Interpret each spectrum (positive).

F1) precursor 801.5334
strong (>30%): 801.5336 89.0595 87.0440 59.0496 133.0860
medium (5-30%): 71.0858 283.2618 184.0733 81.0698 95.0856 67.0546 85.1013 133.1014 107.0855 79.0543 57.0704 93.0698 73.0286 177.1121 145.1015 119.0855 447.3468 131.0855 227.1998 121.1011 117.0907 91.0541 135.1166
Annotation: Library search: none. No confident formula. Fragments with one fitting formula: 145.1015 C11H13+, 135.1166 C10H15+, 131.0855 C10H11+, 121.1011 C9H13+, 119.0855 C9H11+, 107.0855 C8H11+, 95.0856 C7H11+, 93.0698 C7H9+, 91.0541 C7H7+, 89.0595 C4H9O2+, 87.0440 C4H7O2+, 85.1013 C6H13+, 81.0698 C6H9+, 79.0543 C6H7+, 73.0286 C3H5O2+, 71.0858 C5H11+, 67.0546 C5H7+, 59.0496 C3H7O+, 57.0704 C4H9+. Possible markers: 89.0595 (polyethylene glycol unit). Observed at 8.3 min.

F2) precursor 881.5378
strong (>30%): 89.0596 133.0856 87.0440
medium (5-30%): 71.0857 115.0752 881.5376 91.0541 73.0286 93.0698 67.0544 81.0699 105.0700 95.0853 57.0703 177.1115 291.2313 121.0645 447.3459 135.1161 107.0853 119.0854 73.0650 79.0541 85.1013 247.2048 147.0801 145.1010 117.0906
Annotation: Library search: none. No confident formula. Fragments with one fitting formula: 145.1010 C11H13+, 135.1161 C10H15+, 119.0854 C9H11+, 107.0853 C8H11+, 105.0700 C8H9+, 95.0853 C7H11+, 93.0698 C7H9+, 91.0541 C7H7+, 89.0596 C4H9O2+, 87.0440 C4H7O2+, 85.1013 C6H13+, 81.0699 C6H9+, 79.0541 C6H7+, 73.0650 C4H9O+, 73.0286 C3H5O2+, 71.0857 C5H11+, 67.0544 C5H7+, 57.0703 C4H9+. Possible markers: 91.0541 (benzyl or tropylium), 89.0596 (polyethylene glycol unit). Observed at 7.2 min.

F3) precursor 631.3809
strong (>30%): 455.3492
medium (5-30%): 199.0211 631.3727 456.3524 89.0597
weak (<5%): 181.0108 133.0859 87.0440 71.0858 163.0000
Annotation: Ion C34H56NaO9+, likely [M+Na]+ of C34H56O9; structure open. (p = 0.82). Observed at 6.9 min.
Fragment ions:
  455.3492: C28H48NaO3+
  199.0211: C6H8NaO6+

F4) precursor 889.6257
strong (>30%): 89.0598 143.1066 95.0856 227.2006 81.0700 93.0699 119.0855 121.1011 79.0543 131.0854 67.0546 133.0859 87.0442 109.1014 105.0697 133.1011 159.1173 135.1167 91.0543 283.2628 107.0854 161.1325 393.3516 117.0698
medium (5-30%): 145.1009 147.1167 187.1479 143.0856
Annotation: Best ion formula, uncertain: C44H90NO16+. The selected precursor is its M+1 isotope peak. (p = 0.66). Observed at 7.9 min.

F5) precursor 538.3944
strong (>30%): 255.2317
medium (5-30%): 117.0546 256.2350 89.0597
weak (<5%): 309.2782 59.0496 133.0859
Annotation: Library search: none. Formula candidates: C27H56NO9+ (85% of fragment height). The first would be C27H52O9 as [M+NH4]+. Under C27H56NO9+: peaks explained: 255.2317 C16H31O2+, 117.0546 C5H9O3+, 89.0597 C4H9O2+. Observed at 7.8 min.

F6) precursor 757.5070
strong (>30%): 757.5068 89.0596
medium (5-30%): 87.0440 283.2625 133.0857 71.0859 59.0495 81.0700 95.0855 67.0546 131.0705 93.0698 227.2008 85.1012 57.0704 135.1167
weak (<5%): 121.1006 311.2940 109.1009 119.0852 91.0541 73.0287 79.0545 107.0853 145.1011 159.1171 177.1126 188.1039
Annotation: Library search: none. Formula candidates: C41H73O12+ (100% of fragment height). Fragments with one fitting formula: 159.1171 C12H15+, 145.1011 C11H13+, 135.1167 C10H15+, 131.0705 C6H11O3+, 121.1006 C9H13+, 119.0852 C9H11+, 109.1009 C8H13+, 107.0853 C8H11+, 95.0855 C7H11+, 93.0698 C7H9+, 91.0541 C7H7+, 89.0596 C4H9O2+, 87.0440 C4H7O2+, 85.1012 C6H13+, 81.0700 C6H9+, 79.0545 C6H7+, 73.0287 C3H5O2+, 71.0859 C5H11+, 67.0546 C5H7+, 59.0495 C3H7O+, 57.0704 C4H9+. Possible markers: 89.0596 (polyethylene glycol unit). Observed at 8.3 min.

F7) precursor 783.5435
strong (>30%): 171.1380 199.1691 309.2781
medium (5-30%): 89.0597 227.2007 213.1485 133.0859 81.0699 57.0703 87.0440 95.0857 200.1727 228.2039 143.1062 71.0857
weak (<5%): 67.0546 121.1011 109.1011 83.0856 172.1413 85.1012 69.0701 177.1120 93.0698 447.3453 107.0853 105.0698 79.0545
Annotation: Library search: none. No confident formula. Fragments with one fitting formula: 95.0857 C7H11+, 89.0597 C4H9O2+, 87.0440 C4H7O2+, 81.0699 C6H9+, 71.0857 C5H11+, 57.0703 C4H9+. Possible markers: 89.0597 (polyethylene glycol unit). Observed at 7.9 min.

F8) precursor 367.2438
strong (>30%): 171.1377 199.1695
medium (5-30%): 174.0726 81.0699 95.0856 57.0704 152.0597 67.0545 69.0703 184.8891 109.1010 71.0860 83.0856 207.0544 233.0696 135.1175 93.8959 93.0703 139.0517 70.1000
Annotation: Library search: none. No confident formula. Fragments with one fitting formula: 135.1175 C10H15+, 109.1010 C8H13+, 95.0856 C7H11+, 93.0703 C7H9+, 83.0856 C6H11+, 81.0699 C6H9+, 71.0860 C5H11+, 69.0703 C5H9+, 67.0545 C5H7+, 57.0704 C4H9+. Observed at 8.0 min.

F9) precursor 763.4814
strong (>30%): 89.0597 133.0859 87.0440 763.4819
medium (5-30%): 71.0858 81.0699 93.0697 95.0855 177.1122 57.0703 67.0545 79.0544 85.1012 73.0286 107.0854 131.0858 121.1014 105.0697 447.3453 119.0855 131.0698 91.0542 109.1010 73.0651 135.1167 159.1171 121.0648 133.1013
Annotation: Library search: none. No confident formula. Fragments with one fitting formula: 159.1171 C12H15+, 135.1167 C10H15+, 131.0858 C10H11+, 121.1014 C9H13+, 119.0855 C9H11+, 109.1010 C8H13+, 107.0854 C8H11+, 105.0697 C8H9+, 95.0855 C7H11+, 93.0697 C7H9+, 91.0542 C7H7+, 89.0597 C4H9O2+, 87.0440 C4H7O2+, 85.1012 C6H13+, 81.0699 C6H9+, 79.0544 C6H7+, 73.0651 C4H9O+, 73.0286 C3H5O2+, 71.0858 C5H11+, 67.0545 C5H7+, 57.0703 C4H9+. Possible markers: 89.0597 (polyethylene glycol unit). Observed at 7.6 min.

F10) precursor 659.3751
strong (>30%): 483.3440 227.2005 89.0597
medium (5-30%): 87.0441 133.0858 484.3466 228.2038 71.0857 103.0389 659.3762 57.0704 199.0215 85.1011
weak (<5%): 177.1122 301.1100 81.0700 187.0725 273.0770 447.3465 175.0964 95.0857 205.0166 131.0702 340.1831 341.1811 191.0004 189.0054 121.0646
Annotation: Ion C35H56NaO10+, likely [M+Na]+ of C35H56O10; structure open. (p = 0.78). Observed at 6.9 min.
Fragment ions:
  659.3762: precursor
  483.3440: C29H48NaO4+
  227.2005: C14H27O2+
  199.0215: C6H8NaO6+
  103.0389: C4H7O3+
  87.0441: C4H7O2+
  85.1011: C6H13+
  71.0857: C5H11+
  57.0704: C4H9+

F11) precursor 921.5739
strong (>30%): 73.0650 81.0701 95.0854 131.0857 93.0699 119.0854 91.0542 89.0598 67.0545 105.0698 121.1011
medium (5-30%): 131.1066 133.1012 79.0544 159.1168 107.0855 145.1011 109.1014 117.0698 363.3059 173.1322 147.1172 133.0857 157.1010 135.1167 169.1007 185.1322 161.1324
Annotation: Best ion formula, uncertain: C45H86NaO17+. Another ion of the same compound would help confirm this. (p = 0.72). Observed at 7.3 min.
Fragment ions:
  363.3059: C27H39+
  185.1322: C14H17+
  173.1322: C13H17+
  169.1007: C13H13+
  161.1324: C12H17+
  159.1168: C12H15+
  157.1010: C12H13+
  147.1172: C11H15+
  145.1011: C11H13+
  135.1167: C10H15+
  131.1066: C7H15O2+
  131.0857: C10H11+
  121.1011: C9H13+
  119.0854: C9H11+
  117.0698: C9H9+
  109.1014: C8H13+
  107.0855: C8H11+
  105.0698: C8H9+
  95.0854: C7H11+
  93.0699: C7H9+
  91.0542: C7H7+
  89.0598: C4H9O2+
  81.0701: C6H9+
  79.0544: C6H7+
  73.0650: C4H9O+
  67.0545: C5H7+

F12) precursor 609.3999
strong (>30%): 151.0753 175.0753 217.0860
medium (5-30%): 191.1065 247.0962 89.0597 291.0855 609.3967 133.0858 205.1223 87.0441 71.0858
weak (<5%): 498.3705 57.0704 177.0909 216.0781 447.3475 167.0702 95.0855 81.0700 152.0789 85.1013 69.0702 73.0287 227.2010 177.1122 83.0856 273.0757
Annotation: Ion C34H57O9+, likely [M+H]+ of C34H56O9; structure open. Likely class: Prenol lipids. (p = 0.87). Observed at 7.0 min.
Fragment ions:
  609.3967: precursor
  447.3475: C28H47O4+
  291.0855: C15H15O6+
  247.0962: C14H15O4+
  217.0860: C13H13O3+
  205.1223: C13H17O2+
  191.1065: C12H15O2+
  177.0909: C11H13O2+
  175.0753: C11H11O2+
  167.0702: C9H11O3+
  151.0753: C9H11O2+
  95.0855: C7H11+
  87.0441: C4H7O2+
  71.0858: C5H11+
  57.0704: C4H9+

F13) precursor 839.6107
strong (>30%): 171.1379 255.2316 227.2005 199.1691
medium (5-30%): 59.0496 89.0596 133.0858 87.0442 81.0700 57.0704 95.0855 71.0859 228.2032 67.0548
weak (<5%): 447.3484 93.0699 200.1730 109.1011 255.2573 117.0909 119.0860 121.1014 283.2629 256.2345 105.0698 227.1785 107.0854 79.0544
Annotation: Best ion formula, uncertain: C44H87O14+. Another ion of the same compound would help confirm this. (p = 0.52). Observed at 8.9 min.
Fragment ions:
  447.3484: C28H47O4+
  255.2316: C16H31O2+
  227.2005: C14H27O2+
  199.1691: C12H23O2+
  171.1379: C10H19O2+
  119.0860: C9H11+
  117.0909: C6H13O2+
  109.1011: C8H13+
  95.0855: C7H11+
  93.0699: C7H9+
  89.0596: C4H9O2+
  87.0442: C4H7O2+
  81.0700: C6H9+
  71.0859: C5H11+
  67.0548: C5H7+
  59.0496: C3H7O+
  57.0704: C4H9+

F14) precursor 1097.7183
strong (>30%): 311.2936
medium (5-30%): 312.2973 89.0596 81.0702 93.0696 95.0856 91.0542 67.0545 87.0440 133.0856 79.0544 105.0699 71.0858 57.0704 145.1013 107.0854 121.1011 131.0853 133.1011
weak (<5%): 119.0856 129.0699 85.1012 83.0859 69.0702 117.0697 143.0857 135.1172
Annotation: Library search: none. No confident formula. Fragments with one fitting formula: 145.1013 C11H13+, 131.0853 C10H11+, 121.1011 C9H13+, 107.0854 C8H11+, 105.0699 C8H9+, 95.0856 C7H11+, 93.0696 C7H9+, 91.0542 C7H7+, 89.0596 C4H9O2+, 87.0440 C4H7O2+, 81.0702 C6H9+, 79.0544 C6H7+, 71.0858 C5H11+, 67.0545 C5H7+, 57.0704 C4H9+. Possible markers: 89.0596 (polyethylene glycol unit). Observed at 8.2 min.

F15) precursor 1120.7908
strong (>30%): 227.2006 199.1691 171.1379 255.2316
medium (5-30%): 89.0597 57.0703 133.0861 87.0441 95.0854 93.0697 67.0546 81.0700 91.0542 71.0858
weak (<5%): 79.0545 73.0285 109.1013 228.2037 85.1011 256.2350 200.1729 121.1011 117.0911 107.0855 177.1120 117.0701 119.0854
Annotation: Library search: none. No confident formula. Fragments with one fitting formula: 95.0854 C7H11+, 93.0697 C7H9+, 91.0542 C7H7+, 89.0597 C4H9O2+, 87.0441 C4H7O2+, 81.0700 C6H9+, 71.0858 C5H11+, 67.0546 C5H7+, 57.0703 C4H9+. Possible markers: 89.0597 (polyethylene glycol unit). Observed at 8.7 min.

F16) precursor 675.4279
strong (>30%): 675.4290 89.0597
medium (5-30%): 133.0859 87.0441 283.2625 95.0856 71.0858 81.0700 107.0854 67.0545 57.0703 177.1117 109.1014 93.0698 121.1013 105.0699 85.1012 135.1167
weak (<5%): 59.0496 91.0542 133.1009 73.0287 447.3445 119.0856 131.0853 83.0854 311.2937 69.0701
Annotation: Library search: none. Formula candidates: C35H63O12+ (100% of fragment height). Fragments with one fitting formula: 135.1167 C10H15+, 131.0853 C10H11+, 121.1013 C9H13+, 119.0856 C9H11+, 109.1014 C8H13+, 107.0854 C8H11+, 105.0699 C8H9+, 95.0856 C7H11+, 93.0698 C7H9+, 91.0542 C7H7+, 89.0597 C4H9O2+, 87.0441 C4H7O2+, 85.1012 C6H13+, 83.0854 C6H11+, 81.0700 C6H9+, 73.0287 C3H5O2+, 71.0858 C5H11+, 69.0701 C5H9+, 67.0545 C5H7+, 59.0496 C3H7O+, 57.0703 C4H9+. Possible markers: 89.0597 (polyethylene glycol unit). Observed at 7.7 min.

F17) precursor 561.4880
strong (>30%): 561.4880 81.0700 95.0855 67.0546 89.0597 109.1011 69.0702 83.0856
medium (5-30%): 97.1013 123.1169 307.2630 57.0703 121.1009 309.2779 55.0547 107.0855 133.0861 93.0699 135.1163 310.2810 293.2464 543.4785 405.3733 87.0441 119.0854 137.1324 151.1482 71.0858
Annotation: Best ion formula, uncertain: C36H65O4+. (p = 0.56). Observed at 7.8 min.
Fragment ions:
  561.4880: precursor
  543.4785: C36H63O3+ loss of H2O
  405.3733: C27H49O2+
  309.2779: C20H37O2+
  307.2630: C20H35O2+
  293.2464: C19H33O2+
  151.1482: C11H19+
  137.1324: C10H17+
  135.1163: C10H15+
  123.1169: C9H15+
  121.1009: C9H13+
  119.0854: C9H11+
  109.1011: C8H13+
  107.0855: C8H11+
  97.1013: C7H13+
  95.0855: C7H11+
  93.0699: C7H9+
  87.0441: C4H7O2+
  83.0856: C6H11+
  81.0700: C6H9+
  71.0858: C5H11+
  69.0702: C5H9+
  67.0546: C5H7+
  57.0703: C4H9+
  55.0547: C4H7+

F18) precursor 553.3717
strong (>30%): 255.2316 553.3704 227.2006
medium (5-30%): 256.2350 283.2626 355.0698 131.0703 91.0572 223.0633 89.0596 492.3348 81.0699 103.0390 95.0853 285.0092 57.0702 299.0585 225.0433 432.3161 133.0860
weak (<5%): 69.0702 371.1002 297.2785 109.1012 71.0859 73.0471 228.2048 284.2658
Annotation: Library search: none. No confident formula. Fragments with one fitting formula: 131.0703 C6H11O3+, 103.0390 C4H7O3+, 95.0853 C7H11+, 89.0596 C4H9O2+, 81.0699 C6H9+, 57.0702 C4H9+. Observed at 8.0 min.

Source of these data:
Source: Homo sapiens
Mass spectrometer: Q Exactive
Study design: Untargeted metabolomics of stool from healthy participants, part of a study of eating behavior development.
Material: stool
Clinical group: healthy
Extract: ethanol-water (9:1)
Method: C18 RP-UHPLC, Q Exactive, positive mode
Title: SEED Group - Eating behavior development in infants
Keywords: Metabolomics
